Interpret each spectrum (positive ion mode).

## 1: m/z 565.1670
major [30-100%]: 136.0613 [C5H6N5+]
moderate [10-30%]: 99.0448 [C5H7O2+],126.0503,127.0544 [C10H7+],131.0695 [C6H11O3+],137.0604,137.0767,138.0489,147.1223,179.0687,186.0735,187.0699,189.0873,212.1057,213.1213,227.0665,241.9274,268.9066,286.1316,310.1329,332.0719,333.1205,341.9366,383.2169 [C18H25N9O+•],386.0201,388.9706,439.6927,454.0218
Identity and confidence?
Best ion formula, uncertain: C20H26N10O8P+. A better scan would help confirm this. (p = 0.54). It comes off at 3.0 min.
Structure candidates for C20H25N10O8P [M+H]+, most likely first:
dApdA, Nc1ncnc2c1ncn2C1CC(O)C(COP(=O)(O)OC2CC(n3cnc4c(N)ncnc43)OC2CO)O1 0.09
Nc1ncnc2c1ncn2C1CC(O)C(COP(=O)(O)OCC2OC(n3cnc4c(N)ncnc43)CC2O)O1 0.06
Nc1ncnc2c1ncn2C1CC(O)C(COP(=O)(O)OC2CC(CO)OC2n2cnc3c(N)ncnc32)O1 0.05
Cc1cn(C2CC(N=[N+]=[N-])C(COP(=O)(O)OCC3CCC(n4cnc5c(N)ncnc54)O3)O2)c(=O)[nH]c1=O 0.03
something else 0.77

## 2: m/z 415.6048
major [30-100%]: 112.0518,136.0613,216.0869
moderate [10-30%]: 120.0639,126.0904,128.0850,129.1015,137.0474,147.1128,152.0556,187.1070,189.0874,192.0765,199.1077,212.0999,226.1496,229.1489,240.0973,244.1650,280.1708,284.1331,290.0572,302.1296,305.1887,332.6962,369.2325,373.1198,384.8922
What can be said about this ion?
Low-mass fragments fit 120.0639 C4H10NO3+. No confident formula. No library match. It comes off at 3.1 min.

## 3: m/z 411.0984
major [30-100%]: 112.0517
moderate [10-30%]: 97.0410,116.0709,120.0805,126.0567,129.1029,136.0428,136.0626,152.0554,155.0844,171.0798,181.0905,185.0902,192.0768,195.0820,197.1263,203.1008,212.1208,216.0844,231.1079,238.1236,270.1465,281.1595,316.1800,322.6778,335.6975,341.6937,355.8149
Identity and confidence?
Low-mass fragments fit 155.0844 C12H11+, 129.1029 C6H13N2O+, 120.0805 C8H10N+, 116.0709 C5H10NO2+. No confident formula. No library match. It comes off at 3.1 min.

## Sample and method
Species: Homo sapiens
Mass spectrometer: maXis
Treatment: culture in medium at set pH
Material: cystic fibrosis sputum
Clinical group: cystic fibrosis
Dose: pH 5.5
Title: WinCF pH Experiment Dec 2015
